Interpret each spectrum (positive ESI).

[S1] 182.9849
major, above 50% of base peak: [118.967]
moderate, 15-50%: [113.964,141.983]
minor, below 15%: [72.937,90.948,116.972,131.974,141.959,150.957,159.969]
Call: Likely inorganic or metal-containing ion. Confidence 0.80. Elutes at 7.6 min.

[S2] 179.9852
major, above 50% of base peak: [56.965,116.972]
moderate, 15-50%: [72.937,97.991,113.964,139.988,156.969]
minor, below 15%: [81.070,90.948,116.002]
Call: Likely inorganic or metal-containing ion. Confidence 0.80. Elutes at 7.5 min.

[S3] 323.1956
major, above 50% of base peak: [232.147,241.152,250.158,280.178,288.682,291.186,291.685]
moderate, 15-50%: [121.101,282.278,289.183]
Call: Fragments with one fitting formula: 121.101 C9H13+. Elutes at 7.5 min.

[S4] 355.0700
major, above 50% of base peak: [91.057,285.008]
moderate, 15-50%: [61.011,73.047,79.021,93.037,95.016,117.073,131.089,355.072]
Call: Unknown. Elutes at 7.6 min.

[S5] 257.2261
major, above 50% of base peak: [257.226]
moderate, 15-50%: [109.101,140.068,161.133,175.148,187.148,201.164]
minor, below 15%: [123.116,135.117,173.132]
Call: Composition C19H29+; not identified further. Confidence 0.99. Elutes at 7.5 min.
Annotated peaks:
- m/z 257.226 C19H29+ (precursor)
- m/z 201.164 C15H21+
- m/z 187.148 C14H19+
- m/z 175.148 C13H19+
- m/z 173.132 C13H17+
- m/z 161.133 C12H17+
- m/z 135.117 C10H15+
- m/z 123.116 C9H15+
- m/z 109.101 C8H13+

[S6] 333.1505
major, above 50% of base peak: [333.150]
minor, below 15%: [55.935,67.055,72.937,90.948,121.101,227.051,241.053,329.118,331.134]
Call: Likely iron adduct ion: FeC18H29O2+. Confidence 0.58. Elutes at 7.5 min.

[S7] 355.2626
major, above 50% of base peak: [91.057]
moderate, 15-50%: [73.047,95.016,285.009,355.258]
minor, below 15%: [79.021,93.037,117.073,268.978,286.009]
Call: Likely aluminium adduct ion: AlC17H39NO3Na+. Confidence 0.72. Elutes at 7.6 min.

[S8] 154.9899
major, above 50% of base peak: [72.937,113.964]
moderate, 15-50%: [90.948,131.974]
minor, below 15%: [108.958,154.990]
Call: Likely inorganic or metal-containing ion. Confidence 0.80. Elutes at 7.5 min.

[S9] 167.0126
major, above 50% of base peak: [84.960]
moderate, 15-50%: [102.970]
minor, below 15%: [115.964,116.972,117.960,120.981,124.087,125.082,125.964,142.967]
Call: Likely inorganic or metal-containing ion. Confidence 0.80. Elutes at 7.6 min.

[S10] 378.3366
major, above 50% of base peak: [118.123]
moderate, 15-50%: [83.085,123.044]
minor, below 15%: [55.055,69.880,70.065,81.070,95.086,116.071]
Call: Tentatively N-(6-hydroxyhexyl)octadeca-6,9,12-trienamide, CCCCCC=CCC=CCC=CCCCCC(=O)NCCCCCCO or a related isomer (C24H43NO2, [M+H]+). Confidence 0.51. Elutes at 7.5 min.
Structure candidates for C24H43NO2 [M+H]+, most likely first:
- 0.51 N-(6-hydroxyhexyl)octadeca-6,9,12-trienamide, CCCCCC=CCC=CCC=CCCCCC(=O)NCCCCCCO
- 0.13 CCC=CCC=CCC=CCCCCCCCC(=O)NC(CO)CC(C)C
- 0.03 CCC=CCC=CCC=CCCCCCCCC(=O)NC(CO)CCCC (in silico)
- 0.33 none of these
Annotated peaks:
- m/z 123.044 C7H7O2+
- m/z 118.123 C6H16NO+
- m/z 116.071 C5H10NO2+
- m/z 95.086 C7H11+
- m/z 83.085 C6H11+
- m/z 81.070 C6H9+
- m/z 70.065 C4H8N+
- m/z 55.055 C4H7+

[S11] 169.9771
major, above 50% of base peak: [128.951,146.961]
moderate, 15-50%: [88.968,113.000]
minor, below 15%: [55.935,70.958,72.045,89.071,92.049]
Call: Likely inorganic or metal-containing ion. Confidence 0.80. Elutes at 7.4 min.

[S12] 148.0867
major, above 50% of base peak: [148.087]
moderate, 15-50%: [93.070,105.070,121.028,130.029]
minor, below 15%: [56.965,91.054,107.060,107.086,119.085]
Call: Tentative composition C8H10N3+. Elutes at 7.4 min.

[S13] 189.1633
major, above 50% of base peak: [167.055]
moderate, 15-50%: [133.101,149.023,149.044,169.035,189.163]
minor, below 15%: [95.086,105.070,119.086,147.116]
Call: Likely siloxane background ion. Confidence 0.95. Elutes at 7.6 min.

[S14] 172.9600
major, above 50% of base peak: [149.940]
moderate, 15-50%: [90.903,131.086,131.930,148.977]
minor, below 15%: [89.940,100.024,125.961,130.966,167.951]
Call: Likely inorganic or metal-containing ion. Confidence 0.80. Elutes at 7.5 min.

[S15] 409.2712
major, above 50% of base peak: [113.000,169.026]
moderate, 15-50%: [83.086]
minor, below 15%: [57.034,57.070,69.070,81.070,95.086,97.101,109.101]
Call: Ion C20H42O6P+, likely [M+H]+ of C20H41O6P; structure open. Confidence 0.89. Elutes at 7.4 min.
Structure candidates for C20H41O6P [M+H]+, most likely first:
- 0.19 CCCCCCCCCCCCCCCC1OCC(COP(=O)(O)OC)O1 (in silico)
- 0.81 none of these
Annotated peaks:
- m/z 169.026 C4H10O5P+
- m/z 113.000 CH6O4P+
- m/z 109.101 C8H13+
- m/z 97.101 C7H13+
- m/z 95.086 C7H11+
- m/z 83.086 C6H11+
- m/z 81.070 C6H9+
- m/z 69.070 C5H9+
- m/z 57.070 C4H9+
- m/z 57.034 C3H5O+

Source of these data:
Organism or sample type: Mus musculus
Instrument: Q Exactive
Latitude and longitude as deposited: 42.06 N, 87.67 W
Treatment: BBS (control)
Material: stool
Sleep: sleep deprivation
Strain: C57BL/6N
Time: surgery
Extract: methanol-water (1:1)
Method: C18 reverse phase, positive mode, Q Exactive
Data set: ONR Primary - Stool
MassIVE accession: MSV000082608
